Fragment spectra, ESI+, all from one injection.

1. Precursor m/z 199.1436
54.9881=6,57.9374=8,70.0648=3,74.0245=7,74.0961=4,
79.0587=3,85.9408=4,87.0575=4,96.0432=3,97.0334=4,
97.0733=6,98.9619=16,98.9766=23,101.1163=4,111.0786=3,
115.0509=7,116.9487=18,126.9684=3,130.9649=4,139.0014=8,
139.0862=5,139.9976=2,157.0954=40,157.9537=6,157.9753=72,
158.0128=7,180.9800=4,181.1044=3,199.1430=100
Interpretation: By mass alone: 74.0961 C4H12N+, 74.0245 C2H4NO2+. Retention time: 214 s.

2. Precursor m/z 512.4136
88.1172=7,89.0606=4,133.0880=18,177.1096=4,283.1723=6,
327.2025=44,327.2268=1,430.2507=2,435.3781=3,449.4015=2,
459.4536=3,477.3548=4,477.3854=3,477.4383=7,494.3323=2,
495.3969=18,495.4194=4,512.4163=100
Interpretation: Best ion formula, uncertain: C26H58NO8+. A better scan would help confirm this. (p = 0.78). Retention time: 209 s.
Peak assignments: 89.0606 C4H9O2+; 327.2025 C14H31O8+; 512.4163 C26H58NO8+ (precursor)

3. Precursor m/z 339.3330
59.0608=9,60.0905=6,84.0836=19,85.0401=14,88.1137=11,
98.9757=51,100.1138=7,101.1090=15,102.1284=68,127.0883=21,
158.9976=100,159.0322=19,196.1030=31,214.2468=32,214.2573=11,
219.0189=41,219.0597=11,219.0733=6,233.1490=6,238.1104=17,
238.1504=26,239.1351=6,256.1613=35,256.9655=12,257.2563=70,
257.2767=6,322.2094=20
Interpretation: By mass alone: 102.1284 C6H16N+, 85.0401 C3H5N2O+, 59.0608 C2H7N2+. Retention time: 211 s.

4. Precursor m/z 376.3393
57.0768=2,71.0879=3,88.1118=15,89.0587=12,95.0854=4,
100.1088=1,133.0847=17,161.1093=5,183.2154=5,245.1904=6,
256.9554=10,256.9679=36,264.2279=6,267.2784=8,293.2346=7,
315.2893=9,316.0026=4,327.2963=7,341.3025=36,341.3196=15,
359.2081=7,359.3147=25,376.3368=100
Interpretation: Precursor loses NH3 to 359.3147, H2O + NH3 to 341.3025. By mass alone: 95.0854 C7H11+, 88.1118 C5H14N+. Retention time: 212 s.

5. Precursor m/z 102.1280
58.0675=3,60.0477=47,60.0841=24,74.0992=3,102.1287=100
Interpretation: Best ion formula, uncertain: C6H16N+. Retention time: 211 s.

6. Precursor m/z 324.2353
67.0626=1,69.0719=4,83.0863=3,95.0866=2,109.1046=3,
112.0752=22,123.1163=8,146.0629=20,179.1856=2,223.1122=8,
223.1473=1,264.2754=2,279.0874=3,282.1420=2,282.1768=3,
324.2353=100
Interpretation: Candidate ion formulas, none certain: C19H34NOS+ 0.51. The first would be C19H33NOS as [M+H]+. If C19H34NOS+: main product ions: 146.0629 C6H12NOS+, 123.1163 C9H15+, 112.0752 C6H10NO+, 95.0866 C7H11+, 83.0863 C6H11+. Retention time: 209 s.

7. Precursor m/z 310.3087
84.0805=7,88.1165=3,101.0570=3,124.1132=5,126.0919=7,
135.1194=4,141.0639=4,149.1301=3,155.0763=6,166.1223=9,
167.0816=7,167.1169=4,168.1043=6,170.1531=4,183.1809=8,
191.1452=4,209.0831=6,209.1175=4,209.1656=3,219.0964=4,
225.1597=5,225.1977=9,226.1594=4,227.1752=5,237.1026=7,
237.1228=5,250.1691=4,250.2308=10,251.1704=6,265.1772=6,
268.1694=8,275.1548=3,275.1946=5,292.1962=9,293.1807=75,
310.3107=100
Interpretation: Best ion formula, uncertain: C20H40NO+. A better scan would help confirm this. Retention time: 215 s.

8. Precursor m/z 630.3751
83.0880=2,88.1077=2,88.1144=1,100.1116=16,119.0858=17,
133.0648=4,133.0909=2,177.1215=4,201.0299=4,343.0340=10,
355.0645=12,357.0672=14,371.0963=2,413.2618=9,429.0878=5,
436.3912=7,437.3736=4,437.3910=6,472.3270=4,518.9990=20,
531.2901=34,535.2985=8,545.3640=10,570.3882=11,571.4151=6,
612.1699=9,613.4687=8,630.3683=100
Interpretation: By mass alone: 119.0858 C9H11+, 100.1116 C6H14N+. Retention time: 213 s.

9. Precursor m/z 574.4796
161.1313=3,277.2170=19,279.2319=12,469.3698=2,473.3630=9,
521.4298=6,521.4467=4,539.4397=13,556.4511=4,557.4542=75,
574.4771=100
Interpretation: Precursor loses NH3 to 557.4542. Candidate ion formulas, none certain: C34H65NNaO4+ 0.18. Retention time: 218 s.

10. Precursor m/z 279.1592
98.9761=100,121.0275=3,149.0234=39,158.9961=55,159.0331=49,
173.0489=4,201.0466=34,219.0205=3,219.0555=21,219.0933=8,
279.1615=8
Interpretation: Best ion formula, uncertain: C16H23O4+. May be an in-source fragment. Some main peaks are unassigned, so the spectrum may be mixed. Retention time: 206 s.

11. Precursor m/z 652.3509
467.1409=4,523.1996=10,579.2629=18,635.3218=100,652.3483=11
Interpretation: Best ion formula, uncertain: C34H56NO7P2+. Retention time: 222 s.

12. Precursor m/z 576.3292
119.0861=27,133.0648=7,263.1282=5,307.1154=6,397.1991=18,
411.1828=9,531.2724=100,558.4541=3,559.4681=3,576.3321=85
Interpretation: Precursor loses C2H7N to 531.2724. By mass alone: 119.0861 C9H11+. Retention time: 210 s.

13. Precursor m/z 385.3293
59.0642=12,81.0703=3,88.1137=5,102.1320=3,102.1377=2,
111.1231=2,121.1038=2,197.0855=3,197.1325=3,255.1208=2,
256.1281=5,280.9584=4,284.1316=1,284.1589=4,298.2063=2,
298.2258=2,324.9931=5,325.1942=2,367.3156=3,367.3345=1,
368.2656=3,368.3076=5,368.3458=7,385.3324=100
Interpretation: Best ion formula, uncertain: C23H45O4+. This ion alone may not settle the call. Retention time: 206 s.

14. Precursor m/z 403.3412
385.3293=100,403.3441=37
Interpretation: The ion is C23H47O5+. A better scan would help confirm this. Retention time: 207 s.

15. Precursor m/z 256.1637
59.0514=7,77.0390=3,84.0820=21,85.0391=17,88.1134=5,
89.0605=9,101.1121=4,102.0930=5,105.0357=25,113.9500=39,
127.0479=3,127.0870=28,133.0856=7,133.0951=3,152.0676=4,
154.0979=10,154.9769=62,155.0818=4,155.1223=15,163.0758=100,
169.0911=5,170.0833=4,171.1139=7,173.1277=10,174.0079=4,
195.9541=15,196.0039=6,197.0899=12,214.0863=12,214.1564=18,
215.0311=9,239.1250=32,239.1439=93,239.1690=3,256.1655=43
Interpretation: By mass alone: 89.0605 C4H9O2+, 85.0391 C3H5N2O+, 84.0820 C5H10N+. Possible markers: 84.0820 (lysine or pipecolate immonium). Retention time: 215 s.

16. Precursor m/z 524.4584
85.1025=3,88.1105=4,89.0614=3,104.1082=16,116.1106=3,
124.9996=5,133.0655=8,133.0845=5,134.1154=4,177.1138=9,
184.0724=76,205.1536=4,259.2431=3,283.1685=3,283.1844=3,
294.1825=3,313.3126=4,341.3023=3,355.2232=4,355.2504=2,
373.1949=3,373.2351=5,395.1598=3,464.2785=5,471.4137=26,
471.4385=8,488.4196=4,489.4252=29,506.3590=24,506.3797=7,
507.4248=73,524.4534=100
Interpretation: Precursor loses H2O + NH3 to 489.4252. By mass alone: 104.1082 C5H14NO+. Possible markers: 104.1082 (choline). Retention time: 207 s.

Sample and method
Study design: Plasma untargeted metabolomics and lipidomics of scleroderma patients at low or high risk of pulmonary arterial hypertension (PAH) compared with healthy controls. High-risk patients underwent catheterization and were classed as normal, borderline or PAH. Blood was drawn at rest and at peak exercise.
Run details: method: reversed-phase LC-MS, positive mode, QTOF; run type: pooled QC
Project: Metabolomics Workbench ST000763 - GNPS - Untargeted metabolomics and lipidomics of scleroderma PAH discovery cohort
